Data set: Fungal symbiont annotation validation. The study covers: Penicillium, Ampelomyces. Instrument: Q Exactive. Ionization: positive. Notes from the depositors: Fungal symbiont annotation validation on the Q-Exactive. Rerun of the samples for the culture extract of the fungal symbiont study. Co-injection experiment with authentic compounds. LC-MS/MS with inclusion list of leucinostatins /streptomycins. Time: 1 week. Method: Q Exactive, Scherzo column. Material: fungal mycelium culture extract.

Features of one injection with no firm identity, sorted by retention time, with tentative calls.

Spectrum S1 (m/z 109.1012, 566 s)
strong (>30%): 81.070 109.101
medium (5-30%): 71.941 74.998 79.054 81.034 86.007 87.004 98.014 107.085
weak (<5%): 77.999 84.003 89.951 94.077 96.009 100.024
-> Ion formula C8H13+; adduct and structure open.

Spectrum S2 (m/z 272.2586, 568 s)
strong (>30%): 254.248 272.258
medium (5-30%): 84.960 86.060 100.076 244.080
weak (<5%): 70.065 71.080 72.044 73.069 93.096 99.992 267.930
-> C16H34NO2+; most likely C16H33NO2 as [M+H]+. No structure assigned.
Peaks: 272.258 precursor; 254.248 C16H32NO+ (loss of H2O); 100.076 C5H10NO+ (loss of C11H24O); 86.060 C4H8NO+ (loss of C12H26O); 70.065 C4H8N+
Candidates for C16H33NO2 [M+H]+, with the chance of each: CCCCCCCCCCCCN1CCOC(O)C1 (in silico) 0.11; other 0.89

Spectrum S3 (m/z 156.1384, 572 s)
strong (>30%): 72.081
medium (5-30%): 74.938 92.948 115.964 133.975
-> C9H18NO+; most likely C9H17NO as [M+H]+. No structure assigned.
Peaks: 72.081 C4H10N+ (loss of C5H8O)

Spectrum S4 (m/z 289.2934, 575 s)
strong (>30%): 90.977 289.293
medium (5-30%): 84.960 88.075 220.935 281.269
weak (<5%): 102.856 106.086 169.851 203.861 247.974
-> By mass alone: 88.075 C4H10NO+. No confident formula. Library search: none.

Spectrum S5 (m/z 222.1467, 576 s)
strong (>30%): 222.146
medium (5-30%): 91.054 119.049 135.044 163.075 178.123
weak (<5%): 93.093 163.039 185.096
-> Ion formula probably C11H21NNaO2+.

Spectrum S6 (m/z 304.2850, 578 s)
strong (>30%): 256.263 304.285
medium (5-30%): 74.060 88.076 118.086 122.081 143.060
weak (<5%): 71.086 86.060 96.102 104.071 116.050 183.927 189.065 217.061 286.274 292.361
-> Tentatively N,N-bis(2-hydroxyethyl)tridecan-1-amine oxide, CCCCCCCCCCCCC[N+]([O-])(CCO)CCO or a related isomer (C17H37NO3, [M+H]+). Class: Organonitrogen compounds.
Peaks: 304.285 precursor; 286.274 C17H36NO2+ (loss of H2O); 256.263 C16H34NO+ (loss of CH4O2); 122.081 C4H12NO3+ (loss of C13H26); 118.086 C5H12NO2+ (loss of C12H26O); 88.076 C4H10NO+; 74.060 C3H8NO+; 71.086 C5H11+
Candidates for C17H37NO3 [M+H]+, with the chance of each: N,N-bis(2-hydroxyethyl)tridecan-1-amine oxide, CCCCCCCCCCCCC[N+]([O-])(CCO)CCO 0.52; other 0.48

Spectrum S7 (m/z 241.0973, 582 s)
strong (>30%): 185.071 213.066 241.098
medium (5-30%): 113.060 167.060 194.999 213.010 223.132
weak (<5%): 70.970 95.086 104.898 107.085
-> [M+H]+ of C14H12N2O2; best candidate, uncertain: CCOC(=O)c1cc2c(cn1)[nH]c1ccccc12.
Peaks: 241.098 precursor; 213.066 C12H9N2O2+ (loss of C2H4); 185.071 C11H9N2O+ (loss of C3H4O); 167.060 C11H7N2+ (loss of C3H6O2); 113.060 C6H9O2+ (loss of C8H4N2)
Candidates for C14H12N2O2 [M+H]+, with the chance of each: CCOC(=O)c1cc2c(cn1)[nH]c1ccccc12 0.61; 1-Ethoxycarbonyl-beta-carboline, CCOC(=O)c1nccc2c1[nH]c1ccccc12 0.19; other 0.20

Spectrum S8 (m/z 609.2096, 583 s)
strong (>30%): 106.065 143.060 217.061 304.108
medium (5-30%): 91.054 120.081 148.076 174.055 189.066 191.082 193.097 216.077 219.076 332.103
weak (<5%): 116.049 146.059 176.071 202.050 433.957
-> By mass alone: 143.060 C9H7N2+, 120.081 C8H10N+, 106.065 C7H8N+, 91.054 C7H7+. No confident formula. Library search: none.

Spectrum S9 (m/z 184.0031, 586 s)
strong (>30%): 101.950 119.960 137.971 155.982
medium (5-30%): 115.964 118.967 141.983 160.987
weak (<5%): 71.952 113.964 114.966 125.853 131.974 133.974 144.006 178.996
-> Reads as inorganic or metal-containing ion.

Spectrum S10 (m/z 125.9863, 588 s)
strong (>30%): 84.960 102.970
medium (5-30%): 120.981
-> Reads as calcium adduct ion (CaC3H4NO2+).

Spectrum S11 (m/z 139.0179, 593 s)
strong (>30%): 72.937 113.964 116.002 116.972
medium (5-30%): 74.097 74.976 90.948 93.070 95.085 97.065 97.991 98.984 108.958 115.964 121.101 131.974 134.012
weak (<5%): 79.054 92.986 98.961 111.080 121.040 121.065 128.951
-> Reads as inorganic or metal-containing ion.

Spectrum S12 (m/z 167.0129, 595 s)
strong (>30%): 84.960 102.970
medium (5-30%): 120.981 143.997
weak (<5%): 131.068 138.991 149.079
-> Reads as inorganic or metal-containing ion.

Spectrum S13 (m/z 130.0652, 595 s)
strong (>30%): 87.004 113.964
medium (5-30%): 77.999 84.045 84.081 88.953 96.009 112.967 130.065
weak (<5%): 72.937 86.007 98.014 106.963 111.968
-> Ion formula probably C9H8N+. The call may need more than this one scan. Some main peaks are unassigned, so the spectrum may be mixed.

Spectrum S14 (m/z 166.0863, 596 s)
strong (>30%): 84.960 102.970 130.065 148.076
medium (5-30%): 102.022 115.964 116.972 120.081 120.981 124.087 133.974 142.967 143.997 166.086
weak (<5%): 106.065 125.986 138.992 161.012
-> Ion formula probably C9H12NO2+. Some main peaks are unassigned, so the spectrum may be mixed.

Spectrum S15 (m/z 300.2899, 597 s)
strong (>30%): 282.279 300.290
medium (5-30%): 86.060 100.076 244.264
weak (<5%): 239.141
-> A weak lead: SPB 18:1;O2, C18H37NO2, [M+H]+.
Peaks: 300.290 precursor; 282.279 C18H36NO+ (loss of H2O); 244.264 C15H34NO+ (loss of C3H4O); 100.076 C5H10NO+; 86.060 C4H8NO+

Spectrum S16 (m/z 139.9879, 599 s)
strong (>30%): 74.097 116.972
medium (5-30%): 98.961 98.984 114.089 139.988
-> Reads as inorganic or metal-containing ion. This scan alone may not settle the call.

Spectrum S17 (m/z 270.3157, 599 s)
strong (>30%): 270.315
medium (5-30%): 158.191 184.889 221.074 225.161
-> Ion formula C18H40N+; adduct and structure open.

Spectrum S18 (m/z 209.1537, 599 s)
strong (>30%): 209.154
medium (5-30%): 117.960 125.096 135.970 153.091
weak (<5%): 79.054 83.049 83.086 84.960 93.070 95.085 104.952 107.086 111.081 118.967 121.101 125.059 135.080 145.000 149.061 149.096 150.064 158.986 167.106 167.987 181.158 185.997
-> C13H21O2+; most likely C13H20O2 as [M+H]+. No structure assigned.

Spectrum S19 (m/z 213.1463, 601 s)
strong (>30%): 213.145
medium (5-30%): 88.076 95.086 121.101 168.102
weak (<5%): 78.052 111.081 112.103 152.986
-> By mass alone: 168.102 C9H14NO2+. No confident formula. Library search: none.
